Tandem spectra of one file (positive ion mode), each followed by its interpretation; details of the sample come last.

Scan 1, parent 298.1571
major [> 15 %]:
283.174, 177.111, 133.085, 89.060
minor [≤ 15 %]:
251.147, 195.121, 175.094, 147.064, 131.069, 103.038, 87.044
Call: Fragments with one fitting formula: 89.060 C4H9O2+. Often a marker: 89.060 (polyethylene glycol unit); isomers are possible. No formula scored well. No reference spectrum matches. RT = 142 s

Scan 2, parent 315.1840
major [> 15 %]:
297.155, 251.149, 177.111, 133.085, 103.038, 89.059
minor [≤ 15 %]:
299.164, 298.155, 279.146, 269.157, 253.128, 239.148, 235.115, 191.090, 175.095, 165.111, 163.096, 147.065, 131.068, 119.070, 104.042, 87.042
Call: Probably not a sample metabolite as such: magnesium adduct ion, MgC15H31O3S+. RT = 142 s

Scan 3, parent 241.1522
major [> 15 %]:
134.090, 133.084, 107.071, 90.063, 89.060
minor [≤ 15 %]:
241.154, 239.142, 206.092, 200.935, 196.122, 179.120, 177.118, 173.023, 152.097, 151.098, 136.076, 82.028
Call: Fragments with one fitting formula: 89.060 C4H9O2+, 82.028 C4H4NO+. Often a marker: 89.060 (polyethylene glycol unit); isomers are possible. No formula scored well. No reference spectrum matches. RT = 129 s

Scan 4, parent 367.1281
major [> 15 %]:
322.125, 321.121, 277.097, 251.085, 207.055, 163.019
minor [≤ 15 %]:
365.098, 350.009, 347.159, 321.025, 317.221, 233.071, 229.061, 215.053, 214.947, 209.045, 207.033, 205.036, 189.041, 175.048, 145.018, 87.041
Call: Ion formula probably C20H19N2O5+. This scan alone may not settle the call. RT = 140 s.
Assigned peaks: 321.121 = C19H17N2O3+ | 277.097 = C17H13N2O2+ | 233.071 = C15H9N2O+ | 229.061 = C12H9N2O3+ | 209.045 = C10H9O5+ | 207.055 = C13H7N2O+ | 175.048 = C9H7N2O2+

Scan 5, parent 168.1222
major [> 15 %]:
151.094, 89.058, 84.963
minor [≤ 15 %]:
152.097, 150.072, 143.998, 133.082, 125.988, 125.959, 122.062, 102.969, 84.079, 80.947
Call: Composition C6H18NO4+; not identified further. This scan alone may not settle the call. RT = 34 s

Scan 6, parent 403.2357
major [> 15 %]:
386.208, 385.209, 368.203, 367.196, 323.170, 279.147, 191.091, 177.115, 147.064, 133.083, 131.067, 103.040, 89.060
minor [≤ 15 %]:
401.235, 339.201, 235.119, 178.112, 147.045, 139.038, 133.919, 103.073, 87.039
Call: Reads as metal adduct ion. RT = 156 s

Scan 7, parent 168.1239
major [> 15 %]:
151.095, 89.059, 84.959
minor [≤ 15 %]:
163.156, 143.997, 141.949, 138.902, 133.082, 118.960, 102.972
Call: Tentatively Triethylene glycol, OCCOCCOCCO (C6H14O4, [M+NH4]+). This scan alone may not settle the call. RT = 37 s.
Ranked candidates for C6H14O4 [M+NH4]+: Triethylene glycol, OCCOCCOCCO 69% | not listed 31%
Assigned peaks: 151.095 = C6H15O4+ | 89.059 = C4H9O2+

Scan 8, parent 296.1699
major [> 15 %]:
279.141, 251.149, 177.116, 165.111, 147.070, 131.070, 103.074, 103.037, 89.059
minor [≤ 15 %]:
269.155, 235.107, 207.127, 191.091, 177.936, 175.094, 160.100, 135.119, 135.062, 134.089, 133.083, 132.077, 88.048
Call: Mass differences fit NH3 to 279.141. Fragments with one fitting formula: 131.070 C6H11O3+, 89.059 C4H9O2+. Often a marker: 89.059 (polyethylene glycol unit); isomers are possible. No formula scored well. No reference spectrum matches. RT = 155 s

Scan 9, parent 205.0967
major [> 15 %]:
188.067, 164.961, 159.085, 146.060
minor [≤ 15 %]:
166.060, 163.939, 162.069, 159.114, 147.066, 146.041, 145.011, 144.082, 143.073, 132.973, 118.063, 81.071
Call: Composition C11H13N2O2+; not identified further. This scan alone may not settle the call. RT = 117 s

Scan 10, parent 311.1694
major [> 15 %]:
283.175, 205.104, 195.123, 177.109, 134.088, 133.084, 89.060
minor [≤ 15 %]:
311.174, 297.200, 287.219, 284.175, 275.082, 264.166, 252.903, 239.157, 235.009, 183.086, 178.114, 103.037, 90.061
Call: C13H27O8+; most likely C13H26O8 as [M+H]+. No structure assigned. This scan alone may not settle the call. RT = 157 s.
Ranked candidates for C13H26O8 [M+H]+: O=C(O)CCOCCOCCOCCOCCOCCO 21% | COC(=O)COCCOCCOCCOCCOCCO 11% | O=COCCOCCOCCOCCOCCOCCO 4% | not listed 64%
Assigned peaks: 283.175 = C12H27O7+ | 195.123 = C8H19O5+ | 183.086 = C6H15O6+ | 89.060 = C4H9O2+

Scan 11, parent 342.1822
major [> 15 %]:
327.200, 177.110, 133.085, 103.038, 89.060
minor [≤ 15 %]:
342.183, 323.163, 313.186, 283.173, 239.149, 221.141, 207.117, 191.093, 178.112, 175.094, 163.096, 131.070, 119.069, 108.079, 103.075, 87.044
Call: Probably not a sample metabolite as such: magnesium adduct ion, MgC18H28N3S+. RT = 152 s

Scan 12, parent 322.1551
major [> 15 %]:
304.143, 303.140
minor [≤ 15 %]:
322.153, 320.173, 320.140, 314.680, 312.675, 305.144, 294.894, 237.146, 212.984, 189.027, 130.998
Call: Ion formula probably C19H20N3O2+. This scan alone may not settle the call. RT = 135 s

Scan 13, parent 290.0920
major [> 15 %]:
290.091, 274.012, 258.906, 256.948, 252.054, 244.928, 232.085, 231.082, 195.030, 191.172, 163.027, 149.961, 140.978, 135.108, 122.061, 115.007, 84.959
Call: Ion formula probably C12H14FN3NaO3+. This ion alone may not settle the call. RT = 132 s

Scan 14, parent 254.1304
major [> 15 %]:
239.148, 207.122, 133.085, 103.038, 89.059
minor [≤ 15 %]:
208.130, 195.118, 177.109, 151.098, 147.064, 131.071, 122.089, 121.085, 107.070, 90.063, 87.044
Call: No formula scored well. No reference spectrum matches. RT = 130 s

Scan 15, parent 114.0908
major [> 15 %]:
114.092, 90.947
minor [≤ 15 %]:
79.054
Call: Ion formula probably C6H12NO+. This scan alone may not settle the call. RT = 116 s

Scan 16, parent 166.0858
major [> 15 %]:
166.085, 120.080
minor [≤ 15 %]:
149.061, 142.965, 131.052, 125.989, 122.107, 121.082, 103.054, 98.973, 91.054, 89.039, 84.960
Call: Composition C9H12NO2+; not identified further. Likely class: Carboxylic acids and derivatives. This scan alone may not settle the call. RT = 54 s.
Assigned peaks: 166.085 = C9H12NO2+ precursor | 120.080 = C8H10N+

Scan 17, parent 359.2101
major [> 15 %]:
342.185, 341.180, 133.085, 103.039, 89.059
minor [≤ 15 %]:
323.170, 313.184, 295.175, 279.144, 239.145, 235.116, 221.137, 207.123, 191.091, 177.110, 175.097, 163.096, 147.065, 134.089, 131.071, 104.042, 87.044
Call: Probably not a sample metabolite as such: magnesium adduct ion, MgC17H35O4S+. RT = 151 s

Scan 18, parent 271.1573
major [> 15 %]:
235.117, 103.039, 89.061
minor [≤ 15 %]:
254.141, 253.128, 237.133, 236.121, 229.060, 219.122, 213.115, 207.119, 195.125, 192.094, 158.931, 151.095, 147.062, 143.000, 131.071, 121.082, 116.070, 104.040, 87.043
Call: No formula scored well. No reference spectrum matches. RT = 126 s

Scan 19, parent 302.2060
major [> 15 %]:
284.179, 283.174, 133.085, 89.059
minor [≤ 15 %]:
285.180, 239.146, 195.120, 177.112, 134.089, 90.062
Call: Probably not a sample metabolite as such: magnesium adduct ion, MgC16H31O2Na+. RT = 141 s

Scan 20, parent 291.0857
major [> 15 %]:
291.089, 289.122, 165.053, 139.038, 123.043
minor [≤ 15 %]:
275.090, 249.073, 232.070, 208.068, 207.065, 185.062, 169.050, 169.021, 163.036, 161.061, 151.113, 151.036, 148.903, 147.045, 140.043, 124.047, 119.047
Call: No formula scored well. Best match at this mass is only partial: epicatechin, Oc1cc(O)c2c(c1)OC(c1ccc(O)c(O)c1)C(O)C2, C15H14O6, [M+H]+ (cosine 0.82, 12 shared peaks). RT = 155 s

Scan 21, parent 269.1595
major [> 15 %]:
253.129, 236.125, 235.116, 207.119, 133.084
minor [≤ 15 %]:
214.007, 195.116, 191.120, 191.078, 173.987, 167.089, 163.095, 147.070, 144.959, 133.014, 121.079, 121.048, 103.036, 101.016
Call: Ranked ion formulas (unconfirmed): C11H25O7+ (score 0.09, explains 31%). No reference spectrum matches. RT = 125 s

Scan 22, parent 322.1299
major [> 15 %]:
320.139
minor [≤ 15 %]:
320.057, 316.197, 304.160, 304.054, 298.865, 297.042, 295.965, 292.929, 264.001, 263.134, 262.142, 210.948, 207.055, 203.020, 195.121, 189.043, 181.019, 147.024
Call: Ion formula probably C17H16N5O2+. This scan alone may not settle the call. RT = 140 s

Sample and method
Species: Homo sapiens
Mass spectrometer: maXis
Study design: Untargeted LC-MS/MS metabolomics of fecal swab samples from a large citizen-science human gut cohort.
Material: feces
Clinical group: unhealthy (not otherwise specified)
Extract: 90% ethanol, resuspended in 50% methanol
Data set: AmericanGut3K dataset
Tags: Fecal
